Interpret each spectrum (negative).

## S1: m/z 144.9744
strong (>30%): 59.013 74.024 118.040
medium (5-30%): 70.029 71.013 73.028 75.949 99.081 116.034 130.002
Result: No annotation. The spectrum may be mixed. Observed at 6.8 min. CE 35.

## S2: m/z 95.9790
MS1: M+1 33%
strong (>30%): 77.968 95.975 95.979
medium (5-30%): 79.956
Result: Reads as inorganic or metal-containing ion. Observed at 6.8 min. CE 35.

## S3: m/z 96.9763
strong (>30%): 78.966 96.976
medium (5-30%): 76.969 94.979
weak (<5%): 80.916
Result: Reads as inorganic or metal-containing ion. The spectrum may be mixed. Observed at 6.8 min. CE 35.

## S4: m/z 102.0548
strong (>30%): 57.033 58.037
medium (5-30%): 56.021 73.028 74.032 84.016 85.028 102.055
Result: Best ion formula, uncertain: C4H8NO2-. The spectrum may be mixed. Observed at 6.8 min. CE 35.

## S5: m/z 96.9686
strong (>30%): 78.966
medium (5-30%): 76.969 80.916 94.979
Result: Reads as inorganic or metal-containing ion. Observed at 6.8 min. CE 35.

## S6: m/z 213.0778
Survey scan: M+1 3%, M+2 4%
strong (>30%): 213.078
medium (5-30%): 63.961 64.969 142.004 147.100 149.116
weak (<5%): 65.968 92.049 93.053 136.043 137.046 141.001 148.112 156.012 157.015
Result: Fragments with one fitting formula: 149.116 C7H17O3-, 148.112 C10H14N-. Observed at 6.9 min. CE 35.

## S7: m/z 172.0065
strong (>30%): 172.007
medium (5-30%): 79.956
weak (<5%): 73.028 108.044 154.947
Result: Likely formula C6H7NO3S ([M-H]-, ion C6H6NO3S-). Observed at 6.9 min. CE 35.
Ranked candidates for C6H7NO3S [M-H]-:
- Metanilic acid, Nc1cccc(S(=O)(=O)O)c1: 7%
- Aniline-2-sulfonic acid, Nc1ccccc1S(=O)(=O)O: 7%
- Sulfanilic acid, Nc1ccc(S(=O)(=O)O)cc1: 7%
- Cc1ccn(O)c(=S(=O)=O)c1: 4%
- 4-methylpyridine-3-sulfonic acid, Cc1ccncc1S(=O)(=O)O: 3%
- not listed: 72%
Annotated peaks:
- m/z 73.028 C3H5O2-
- m/z 108.044 C6H6NO-
- m/z 172.007 C6H6NO3S- (precursor)

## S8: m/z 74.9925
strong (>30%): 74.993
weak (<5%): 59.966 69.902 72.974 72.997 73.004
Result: Reads as inorganic or metal-containing ion. The spectrum may be mixed. Observed at 6.9 min. CE 35.

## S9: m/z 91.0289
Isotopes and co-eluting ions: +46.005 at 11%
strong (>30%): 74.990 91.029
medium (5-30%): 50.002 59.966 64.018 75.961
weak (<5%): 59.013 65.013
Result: Precursor loses HCN to 64.018. Observed at 7.0 min. CE 35.

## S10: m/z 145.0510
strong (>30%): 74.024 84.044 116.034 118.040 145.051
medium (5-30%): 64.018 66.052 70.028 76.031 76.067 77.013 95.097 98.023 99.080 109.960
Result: Ion formula C7H5N4-; adduct and structure open. A better scan would help confirm this. Much of the strong signal is not assigned to this ion. Observed at 7.0 min. CE 35.

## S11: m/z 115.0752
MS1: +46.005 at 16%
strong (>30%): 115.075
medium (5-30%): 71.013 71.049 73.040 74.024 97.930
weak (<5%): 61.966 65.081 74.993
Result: Ion formula C6H11O2-; adduct and structure open. A better scan would help confirm this. Observed at 7.0 min. CE 35.

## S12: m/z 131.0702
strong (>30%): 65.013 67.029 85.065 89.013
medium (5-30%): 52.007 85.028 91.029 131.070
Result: Precursor loses CH2O2 to 85.065, C2H6O to 85.028. Observed at 7.2 min. CE 35.

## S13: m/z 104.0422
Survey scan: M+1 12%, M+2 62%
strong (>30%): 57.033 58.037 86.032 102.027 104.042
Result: Precursor loses H2O to 86.032, CH2O2 to 58.037. Observed at 7.2 min. CE 35.

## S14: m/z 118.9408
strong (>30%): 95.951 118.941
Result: Reads as inorganic or metal-containing ion. Observed at 7.2 min. CE 35.

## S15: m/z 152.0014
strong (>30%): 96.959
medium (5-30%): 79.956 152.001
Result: Best ion formula, uncertain: C3H6NO4S-. Observed at 7.3 min. CE 35.
Ranked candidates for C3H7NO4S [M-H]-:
- (propan-2-ylideneamino) hydrogen sulfate, CC(C)=NOS(=O)(=O)O: 17%
- 2-aminoprop-2-enyl hydrogen sulfate, C=C(N)COS(=O)(=O)O: 8%
- (prop-2-enylamino) hydrogen sulfate, C=CCNOS(=O)(=O)O: 6%
- not listed: 69%
Annotated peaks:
- m/z 96.959 HO4S-
- m/z 152.001 C3H6NO4S- (precursor)

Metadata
Acquired on: Q Exactive
Preparation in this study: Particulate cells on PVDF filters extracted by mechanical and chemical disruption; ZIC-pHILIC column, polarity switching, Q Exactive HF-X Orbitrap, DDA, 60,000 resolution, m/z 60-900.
Material: standard mix of compounds in water
Run type: standard
Method: HILIC negative mode DDA
Sample metadata: chromatography: HILIC; SeQuant ZIC- pHILIC (150 x 2.1mm,5um); sample source: Standards
Study: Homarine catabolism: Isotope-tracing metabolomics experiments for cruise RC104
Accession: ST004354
